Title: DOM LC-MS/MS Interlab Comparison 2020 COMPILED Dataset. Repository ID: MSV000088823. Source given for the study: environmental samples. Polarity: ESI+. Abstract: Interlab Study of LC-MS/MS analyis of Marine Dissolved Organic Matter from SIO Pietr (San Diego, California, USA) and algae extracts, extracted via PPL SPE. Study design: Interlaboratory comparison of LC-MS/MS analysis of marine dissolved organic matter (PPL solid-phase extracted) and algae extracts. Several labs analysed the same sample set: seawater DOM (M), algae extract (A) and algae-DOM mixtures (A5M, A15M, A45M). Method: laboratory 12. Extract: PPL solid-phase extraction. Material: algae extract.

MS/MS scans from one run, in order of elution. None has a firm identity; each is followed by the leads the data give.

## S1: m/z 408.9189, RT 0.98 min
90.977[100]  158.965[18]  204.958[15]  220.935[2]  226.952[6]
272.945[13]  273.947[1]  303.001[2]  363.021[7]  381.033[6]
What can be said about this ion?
Likely inorganic or metal-containing ion.

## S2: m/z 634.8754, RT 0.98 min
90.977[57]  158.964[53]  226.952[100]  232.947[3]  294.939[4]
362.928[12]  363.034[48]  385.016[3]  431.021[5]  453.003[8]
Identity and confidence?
Likely inorganic or metal-containing ion.

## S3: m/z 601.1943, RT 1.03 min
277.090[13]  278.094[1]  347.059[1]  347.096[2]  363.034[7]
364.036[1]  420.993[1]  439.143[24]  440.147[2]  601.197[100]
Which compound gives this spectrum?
Ion formula C21H38NaO18+; adduct and structure open.

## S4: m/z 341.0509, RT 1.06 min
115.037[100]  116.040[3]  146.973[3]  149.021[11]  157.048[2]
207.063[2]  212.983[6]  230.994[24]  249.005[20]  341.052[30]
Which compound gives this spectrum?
Tentatively O=S(=O)(O)CC1OC(OCC(O)CO)C(O)C(O)C1O or a related isomer (C9H18O10S, [M+Na]+). Likely class: Glycerolipids.
Candidates for C9H18O10S [M+Na]+, with the chance of each: O=S(=O)(O)CC1OC(OCC(O)CO)C(O)C(O)C1O: 0.62; O=S(=O)(O)CC1OC(OC(CO)CO)C(O)C(O)C1O: 0.13; none of these: 0.25
Peak formulas, by exact mass: 115.037: C3H8NaO3+; 341.052: C9H18NaO10S+ (precursor)

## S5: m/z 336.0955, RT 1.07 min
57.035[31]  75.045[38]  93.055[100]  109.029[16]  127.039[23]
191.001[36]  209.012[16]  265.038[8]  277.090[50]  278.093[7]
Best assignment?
Tentatively O=S(=O)(O)CC1OC(OCC(O)CO)C(O)C(O)C1O or a related isomer (C9H18O10S, [M+NH4]+). Likely class: Glycerolipids.
Candidates for C9H18O10S [M+NH4]+, with the chance of each: O=S(=O)(O)CC1OC(OCC(O)CO)C(O)C(O)C1O: 0.51; O=S(=O)(O)CC1OC(OC(CO)CO)C(O)C(O)C1O: 0.09; none of these: 0.40
Peak formulas, by exact mass: 57.035: C3H5O+; 75.045: C3H7O2+; 93.055: C3H9O3+; 109.029: C6H5O2+; 127.039: C6H7O3+; 191.001: C6H7O5S+ (loss of C3H15NO5); 209.012: C6H9O6S+ (loss of C3H13NO4)

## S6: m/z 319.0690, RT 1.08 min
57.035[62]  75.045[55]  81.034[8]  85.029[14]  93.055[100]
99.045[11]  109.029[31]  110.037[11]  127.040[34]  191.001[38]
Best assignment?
Tentatively O=S(=O)(O)CC1OC(OCC(O)CO)C(O)C(O)C1O or a related isomer (C9H18O10S, [M+H]+). Likely class: Glycerolipids.
Candidates for C9H18O10S [M+H]+, with the chance of each: O=S(=O)(O)CC1OC(OCC(O)CO)C(O)C(O)C1O: 0.42; O=S(=O)(O)CC1OC(OC(CO)CO)C(O)C(O)C1O: 0.12; none of these: 0.46
Peak formulas, by exact mass: 57.035: C3H5O+; 75.045: C3H7O2+; 81.034: C5H5O+; 85.029: C4H5O2+; 93.055: C3H9O3+; 99.045: C5H7O2+; 109.029: C6H5O2+; 110.037: C6H6O2+•; 127.040: C6H7O3+ (loss of C3H12O7S); 191.001: C6H7O5S+ (loss of C3H12O5)

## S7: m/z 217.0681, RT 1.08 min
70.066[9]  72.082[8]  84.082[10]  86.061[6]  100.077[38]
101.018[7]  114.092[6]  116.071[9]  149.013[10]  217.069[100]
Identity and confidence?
Unassigned.

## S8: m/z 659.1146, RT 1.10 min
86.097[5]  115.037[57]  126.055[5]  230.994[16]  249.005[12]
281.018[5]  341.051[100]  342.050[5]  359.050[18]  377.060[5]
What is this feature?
Ion formula probably C18H36NaO20S2+.
Peak formulas, by exact mass: 115.037: C3H8NaO3+; 281.018: C5H13O11S+; 359.050: C11H19O9S2+; 377.060: C11H21O10S2+

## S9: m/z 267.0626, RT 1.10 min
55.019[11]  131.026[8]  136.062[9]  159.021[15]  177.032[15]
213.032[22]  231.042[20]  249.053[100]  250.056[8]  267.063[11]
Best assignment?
Likely formula C9H15O7P ([M+H]+, ion C9H16O7P+).

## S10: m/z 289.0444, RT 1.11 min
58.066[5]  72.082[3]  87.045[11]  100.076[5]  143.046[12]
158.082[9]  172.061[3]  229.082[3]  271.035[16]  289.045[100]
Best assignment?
Mass differences fit H2O to 271.035. Fragments with one fitting formula: 143.046 C5H7N2O3+, 87.045 C4H7O2+, 72.082 C4H10N+, 58.066 C3H8N+. Candidate ion formulas, none certain: C7H10N6O5P+, score 0.09.

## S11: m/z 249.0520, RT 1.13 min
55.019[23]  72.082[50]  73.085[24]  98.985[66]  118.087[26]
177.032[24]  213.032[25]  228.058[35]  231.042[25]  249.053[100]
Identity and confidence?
Ion formula probably C11H14KO4+. Another ion of the same compound would help confirm this.

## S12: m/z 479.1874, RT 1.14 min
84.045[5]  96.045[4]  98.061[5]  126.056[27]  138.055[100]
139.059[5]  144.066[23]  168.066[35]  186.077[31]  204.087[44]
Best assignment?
Likely (NAG)(NAM)-None, CC(=O)NC1C(OC2C(CO)OC(O)C(NC(C)=O)C2OC(C)C(=O)O)OC(CO)C(O)C1O or a close isomer (C19H32N2O13, [M+H-H2O]+). Likely class: Organooxygen compounds.
Candidates, with the chance of each: (NAG)(NAM)-None, CC(=O)NC1C(OC2C(CO)OC(O)C(NC(C)=O)C2OC(C)C(=O)O)OC(CO)C(O)C1O as [M+H-H2O]+: 0.48; (NAG)(anNAM)-None, CC(=O)NC1C(OC2C3COC(O3)C(NC(C)=O)C2OC(C)C(=O)O)OC(CO)C(O)C1O as [M+H]+: 0.07; beta-MurNAc-(1->4)-GlcpNAc, CC(=O)NC1C(O)OC(CO)C(OC2OC(CO)C(O)C(OC(C)C(=O)O)C2NC(C)=O)C1O as [M+H-H2O]+: 0.07; CC(=O)NC1C(OC(=O)C(C)OC2C(O)C(CO)OC(O)C2NC(C)=O)OC(CO)C(O)C1O as [M+H-H2O]+: 0.03; none of these: 0.35
Peak formulas, by exact mass: 84.045: C4H6NO+; 96.045: C5H6NO+; 98.061: C5H8NO+; 126.056: C6H8NO2+; 138.055: C7H8NO2+; 144.066: C6H10NO3+; 168.066: C8H10NO3+; 186.077: C8H12NO4+; 204.087: C8H14NO5+

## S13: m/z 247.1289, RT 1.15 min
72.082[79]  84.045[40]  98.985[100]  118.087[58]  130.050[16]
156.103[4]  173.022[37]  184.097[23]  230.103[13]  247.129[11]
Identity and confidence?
Likely formula C10H18N2O5 ([M+H]+, ion C10H19N2O5+). Likely class: Carboxylic acids and derivatives.
Candidates for C10H18N2O5 [M+H]+, with the chance of each: gamma-glutamylvaline, CC(C)C(NC(=O)CCC(N)C(=O)O)C(=O)O: 0.23; 2-amino-5-[[(1S)-1-carboxybutyl]amino]-5-oxopentanoic acid, CCCC(NC(=O)CCC(N)C(=O)O)C(=O)O: 0.09; none of these: 0.68
Peak formulas, by exact mass: 72.082: C4H10N+ (loss of C6H9NO5); 84.045: C4H6NO+ (loss of C6H13NO4); 118.087: C5H12NO2+ (loss of C5H7NO3); 130.050: C5H8NO3+ (loss of C5H11NO2); 156.103: C8H14NO2+ (loss of C2H5NO3); 184.097: C9H14NO3+ (loss of CH5NO2); 230.103: C10H16NO5+ (loss of NH3); 247.129: C10H19N2O5+ (precursor)

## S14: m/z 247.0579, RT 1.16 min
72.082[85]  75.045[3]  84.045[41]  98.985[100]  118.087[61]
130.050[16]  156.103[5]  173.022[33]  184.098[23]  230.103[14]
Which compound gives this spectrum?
Tentatively glycero-3-phospho-(1'-glycerol), O=P(O)(OCC(O)CO)OCC(O)CO or a related isomer (C6H15O8P, [M+H]+). Much of the strong signal is not assigned to this ion.

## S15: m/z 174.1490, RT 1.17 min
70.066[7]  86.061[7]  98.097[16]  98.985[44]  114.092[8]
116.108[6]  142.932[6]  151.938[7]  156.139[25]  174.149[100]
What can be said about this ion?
Ion formula C9H20NO2+; adduct and structure open.
Candidates for C9H21NO3 [M+H-H2O]+, with the chance of each: Triisopropanolamine, CC(O)CN(CC(C)O)CC(C)O: 0.28; none of these: 0.72
Peak formulas, by exact mass: 70.066: C4H8N+ (loss of C5H12O2); 86.061: C4H8NO+ (loss of C5H12O); 98.097: C6H12N+ (loss of C3H8O2); 114.092: C6H12NO+ (loss of C3H8O); 116.108: C6H14NO+ (loss of C3H6O); 156.139: C9H18NO+ (loss of H2O); 174.149: C9H20NO2+ (precursor)

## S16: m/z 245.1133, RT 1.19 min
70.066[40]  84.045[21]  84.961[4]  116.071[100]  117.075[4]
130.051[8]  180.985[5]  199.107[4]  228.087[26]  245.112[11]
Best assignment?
[M+H]+ of C10H16N2O5; best candidate, uncertain: gamma-Glutamylproline, NC(CCC(=O)N1CCCC1C(=O)O)C(=O)O. Likely class: Carboxylic acids and derivatives.
Candidates for C10H16N2O5 [M+H]+, with the chance of each: gamma-Glutamylproline, NC(CCC(=O)N1CCCC1C(=O)O)C(=O)O: 0.60; Glu-Pro, NC(CCC(=O)O)C(=O)N1CCCC1C(=O)O: 0.04; none of these: 0.36
Peak formulas, by exact mass: 70.066: C4H8N+ (loss of C6H9NO5); 84.045: C4H6NO+ (loss of C6H11NO4); 116.071: C5H10NO2+ (loss of C5H7NO3); 130.051: C5H8NO3+ (loss of C5H9NO2); 228.087: C10H14NO5+ (loss of NH3); 245.112: C10H17N2O5+ (precursor)

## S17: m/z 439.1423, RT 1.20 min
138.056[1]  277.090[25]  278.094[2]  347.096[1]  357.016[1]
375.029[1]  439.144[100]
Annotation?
Likely formula C15H28O13 ([M+Na]+, ion C15H28NaO13+). Likely class: Glycerolipids.
Peak formulas, by exact mass: 277.090: C9H18NaO8+ (loss of C6H10O5); 439.144: C15H28NaO13+ (precursor)

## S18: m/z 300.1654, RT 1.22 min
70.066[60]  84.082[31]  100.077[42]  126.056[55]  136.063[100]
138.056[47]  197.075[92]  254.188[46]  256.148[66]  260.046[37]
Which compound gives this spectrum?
Fragments with one fitting formula: 138.056 C7H8NO2+, 126.056 C6H8NO2+, 100.077 C5H10NO+, 84.082 C5H10N+, 70.066 C4H8N+.

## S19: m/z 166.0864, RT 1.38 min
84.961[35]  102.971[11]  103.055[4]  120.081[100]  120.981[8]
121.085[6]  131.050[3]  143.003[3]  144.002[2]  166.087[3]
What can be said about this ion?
Likely Phenylalanine, NC(Cc1ccccc1)C(=O)O (C9H11NO2, [M+H]+).
Candidates for C9H11NO2 [M+H]+, with the chance of each: Phenylalanine, NC(Cc1ccccc1)C(=O)O: 0.82; none of these: 0.18
Peak formulas, by exact mass: 120.081: C8H10N+ phenylalanine immonium; 166.087: C9H12NO2+ (precursor)

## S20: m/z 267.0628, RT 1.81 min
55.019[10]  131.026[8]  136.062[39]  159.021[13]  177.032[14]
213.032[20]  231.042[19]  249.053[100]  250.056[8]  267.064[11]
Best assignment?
Likely formula C9H15O7P ([M+H]+, ion C9H16O7P+). Likely class: Carboxylic acids and derivatives.
Candidates for C9H15O7P [M+H]+, with the chance of each: 3-[bis(2-carboxyethyl)phosphoryl]propanoic acid, O=C(O)CCP(=O)(CCC(=O)O)CCC(=O)O: 0.33; none of these: 0.67
Peak formulas, by exact mass: 55.019: C3H3O+; 159.021: C6H8O3P+ (loss of C3H8O4); 177.032: C6H10O4P+ (loss of C3H6O3); 213.032: C9H10O4P+ (loss of 3 H2O); 231.042: C9H12O5P+ (loss of 2 H2O); 249.053: C9H14O6P+ (loss of H2O); 267.064: C9H16O7P+ (precursor)

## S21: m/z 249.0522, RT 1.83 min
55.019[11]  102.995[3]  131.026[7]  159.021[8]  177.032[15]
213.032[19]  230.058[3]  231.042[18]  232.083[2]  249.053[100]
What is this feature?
Likely calcium adduct ion: CaC7H15NO6+.

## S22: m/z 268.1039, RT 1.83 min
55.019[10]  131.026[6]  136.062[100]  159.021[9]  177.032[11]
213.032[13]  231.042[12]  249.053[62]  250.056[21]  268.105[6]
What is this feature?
Tentatively Adenosine, Nc1ncnc2c1ncn2C1OC(CO)C(O)C1O or a related isomer (C10H13N5O4, [M+H]+).
Candidates for C10H13N5O4 [M+H]+, with the chance of each: Adenosine, Nc1ncnc2c1ncn2C1OC(CO)C(O)C1O: 0.39; 2-(hydroxymethyl)-5-(2-imino-1H-purin-9-yl)oxolane-3,4-diol, N=c1nc2c(c[nH]1)ncn2C1OC(CO)C(O)C1O: 0.09; 2-(6-aminopurin-9-yl)oxane-3,4,5-triol, Nc1ncnc2c1ncn2C1OCC(O)C(O)C1O: 0.05; none of these: 0.47
Peak formulas, by exact mass: 55.019: C3H3O+; 136.062: C5H6N5+ (loss of C5H8O4); 177.032: C8H5N2O3+ (loss of C2H9N3O); 268.105: C10H14N5O4+ (precursor)

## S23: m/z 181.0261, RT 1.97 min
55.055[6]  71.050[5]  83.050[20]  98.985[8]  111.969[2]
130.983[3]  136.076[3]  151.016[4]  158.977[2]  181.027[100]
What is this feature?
Ion formula probably C5H10O5P+.
Peak formulas, by exact mass: 55.055: C4H7+ (loss of CH3O5P); 71.050: C4H7O+ (loss of CH3O4P); 83.050: C5H7O+ (loss of H3PO4); 98.985: H4O4P+ (loss of C5H6O); 151.016: C4H8O4P+ (loss of CH2O); 181.027: C5H10O5P+ (precursor)

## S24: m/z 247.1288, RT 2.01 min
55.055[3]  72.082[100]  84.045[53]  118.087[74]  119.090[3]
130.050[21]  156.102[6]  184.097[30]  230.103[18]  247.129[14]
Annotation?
Likely gamma-glutamylvaline, CC(C)C(NC(=O)CCC(N)C(=O)O)C(=O)O (C10H18N2O5, [M+H]+). Likely class: Carboxylic acids and derivatives.
Candidates for C10H18N2O5 [M+H]+, with the chance of each: gamma-glutamylvaline, CC(C)C(NC(=O)CCC(N)C(=O)O)C(=O)O: 0.71; 2-amino-5-[[(1S)-1-carboxybutyl]amino]-5-oxopentanoic acid, CCCC(NC(=O)CCC(N)C(=O)O)C(=O)O: 0.04; none of these: 0.25
Peak formulas, by exact mass: 72.082: C4H10N+ valine immonium; 84.045: C4H6NO+ (loss of C6H13NO4); 118.087: C5H12NO2+ from *NC(C(=O)O)C(C)C; 130.050: C5H8NO3+ from *C(=O)CCC(N)C(=O)O; 156.102: C8H14NO2+ (loss of C2H5NO3); 184.097: C9H14NO3+ (loss of CH5NO2); 230.103: C10H16NO5+ (loss of NH3); 247.129: C10H19N2O5+ (precursor)

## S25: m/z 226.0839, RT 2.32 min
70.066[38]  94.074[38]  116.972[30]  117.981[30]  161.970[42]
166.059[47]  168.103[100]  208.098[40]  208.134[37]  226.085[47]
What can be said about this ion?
Ion formula probably C12H13NNaO2+. Another ion of the same compound would help confirm this.

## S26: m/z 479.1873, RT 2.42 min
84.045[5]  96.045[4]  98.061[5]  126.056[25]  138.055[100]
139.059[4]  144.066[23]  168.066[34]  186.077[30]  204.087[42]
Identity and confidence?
Likely (NAG)(NAM)-None, CC(=O)NC1C(OC2C(CO)OC(O)C(NC(C)=O)C2OC(C)C(=O)O)OC(CO)C(O)C1O or a close isomer (C19H32N2O13, [M+H-H2O]+). Likely class: Organooxygen compounds.
Candidates, with the chance of each: (NAG)(NAM)-None, CC(=O)NC1C(OC2C(CO)OC(O)C(NC(C)=O)C2OC(C)C(=O)O)OC(CO)C(O)C1O as [M+H-H2O]+: 0.48; (NAG)(anNAM)-None, CC(=O)NC1C(OC2C3COC(O3)C(NC(C)=O)C2OC(C)C(=O)O)OC(CO)C(O)C1O as [M+H]+: 0.07; beta-MurNAc-(1->4)-GlcpNAc, CC(=O)NC1C(O)OC(CO)C(OC2OC(CO)C(O)C(OC(C)C(=O)O)C2NC(C)=O)C1O as [M+H-H2O]+: 0.07; CC(=O)NC1C(OC(=O)C(C)OC2C(O)C(CO)OC(O)C2NC(C)=O)OC(CO)C(O)C1O as [M+H-H2O]+: 0.03; none of these: 0.35
Peak formulas, by exact mass: 84.045: C4H6NO+; 98.061: C5H8NO+; 126.056: C6H8NO2+; 138.055: C7H8NO2+; 144.066: C6H10NO3+; 168.066: C8H10NO3+; 186.077: C8H12NO4+; 204.087: C8H14NO5+

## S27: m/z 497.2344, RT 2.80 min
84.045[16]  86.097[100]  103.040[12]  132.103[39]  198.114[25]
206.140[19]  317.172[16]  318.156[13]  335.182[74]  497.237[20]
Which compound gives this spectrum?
Likely formula C20H36N2O12 ([M+H]+, ion C20H37N2O12+).
Peak formulas, by exact mass: 84.045: C4H6NO+; 86.097: C5H12N+; 103.040: C4H7O3+; 132.103: C6H14NO2+; 198.114: C10H16NO3+; 206.140: C9H20NO4+; 317.172: C14H25N2O6+ (loss of C6H12O6); 318.156: C14H24NO7+ (loss of C6H13NO5); 335.182: C14H27N2O7+ (loss of C6H10O5); 497.237: C20H37N2O12+ (precursor)

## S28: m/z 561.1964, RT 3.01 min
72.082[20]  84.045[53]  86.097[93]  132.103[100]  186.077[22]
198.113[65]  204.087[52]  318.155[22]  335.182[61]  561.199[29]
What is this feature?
Ion formula probably C20H37N2O14S+.
Peak formulas, by exact mass: 72.082: C4H10N+; 84.045: C4H6NO+; 86.097: C5H12N+; 132.103: C6H14NO2+; 186.077: C8H12NO4+; 198.113: C10H16NO3+; 204.087: C8H14NO5+; 318.155: C18H24NO2S+; 561.199: C20H37N2O14S+ (precursor)

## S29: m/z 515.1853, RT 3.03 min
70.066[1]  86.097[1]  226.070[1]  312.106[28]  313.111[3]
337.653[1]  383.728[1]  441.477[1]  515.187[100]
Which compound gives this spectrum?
Likely formula C20H32N2O12 ([M+Na]+, ion C20H32N2NaO12+). Likely class: Organooxygen compounds. Another ion of the same compound would help confirm this.
Peak formulas, by exact mass: 312.106: C12H19NNaO7+; 515.187: C20H32N2NaO12+ (precursor)

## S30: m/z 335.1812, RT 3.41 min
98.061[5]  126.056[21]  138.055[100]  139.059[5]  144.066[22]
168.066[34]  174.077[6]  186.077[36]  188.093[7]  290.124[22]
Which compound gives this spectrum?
Ion formula probably C14H27N2O7+. Likely class: Organooxygen compounds.
Peak formulas, by exact mass: 98.061: C5H8NO+; 126.056: C6H8NO2+; 138.055: C7H8NO2+ (loss of C7H19NO5); 144.066: C6H10NO3+ (loss of C8H17NO4); 168.066: C8H10NO3+ (loss of C6H17NO4); 174.077: C7H12NO4+ (loss of C7H15NO3); 186.077: C8H12NO4+ (loss of C6H15NO3); 188.093: C8H14NO4+ (loss of C6H13NO3)

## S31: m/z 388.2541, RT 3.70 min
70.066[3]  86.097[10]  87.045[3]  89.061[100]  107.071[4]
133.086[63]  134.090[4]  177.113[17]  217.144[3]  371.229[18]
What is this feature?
Likely Octaethylene glycol, OCCOCCOCCOCCOCCOCCOCCOCCO (C16H34O9, [M+NH4]+). Likely class: Organooxygen compounds.
Candidates for C16H34O9 [M+NH4]+, with the chance of each: Octaethylene glycol, OCCOCCOCCOCCOCCOCCOCCOCCO: 0.89; none of these: 0.11
Peak formulas, by exact mass: 89.061: C4H9O2+ from *CCOCCO; 177.113: C8H17O4+ from *CCOCCOCCOCCO; 371.229: C16H35O9+ (loss of NH3)

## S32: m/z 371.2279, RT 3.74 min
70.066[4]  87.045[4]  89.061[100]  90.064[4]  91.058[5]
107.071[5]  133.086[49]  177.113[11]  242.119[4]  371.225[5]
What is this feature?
Likely Octaethylene glycol, OCCOCCOCCOCCOCCOCCOCCOCCO (C16H34O9, [M+H]+). Likely class: Organooxygen compounds.
Candidates for C16H34O9 [M+H]+, with the chance of each: Octaethylene glycol, OCCOCCOCCOCCOCCOCCOCCOCCO: 0.89; none of these: 0.11
Peak formulas, by exact mass: 89.061: C4H9O2+ from *CCOCCO; 107.071: C4H11O3+ from *OCCOCCO; 177.113: C8H17O4+ from *CCOCCOCCOCCO

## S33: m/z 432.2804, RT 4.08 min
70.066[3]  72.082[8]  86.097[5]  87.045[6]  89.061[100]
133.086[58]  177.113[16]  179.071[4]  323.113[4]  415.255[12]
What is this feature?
Likely Nonaethylene glycol, OCCOCCOCCOCCOCCOCCOCCOCCOCCO (C18H38O10, [M+NH4]+). Likely class: Organooxygen compounds.
Candidates for C18H38O10 [M+NH4]+, with the chance of each: Nonaethylene glycol, OCCOCCOCCOCCOCCOCCOCCOCCOCCO: 0.85; none of these: 0.15
Peak formulas, by exact mass: 87.045: C4H7O2+; 89.061: C4H9O2+ from *CCOCCO; 177.113: C8H17O4+ from *CCOCCOCCOCCO; 179.071: C10H11O3+; 415.255: C18H39O10+ (loss of NH3)

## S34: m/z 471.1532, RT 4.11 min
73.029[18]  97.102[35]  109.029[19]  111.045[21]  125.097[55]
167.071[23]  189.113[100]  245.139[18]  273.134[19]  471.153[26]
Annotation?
Fragments with one fitting formula: 111.045 C6H7O2+, 109.029 C6H5O2+, 97.102 C7H13+, 73.029 C3H5O2+.
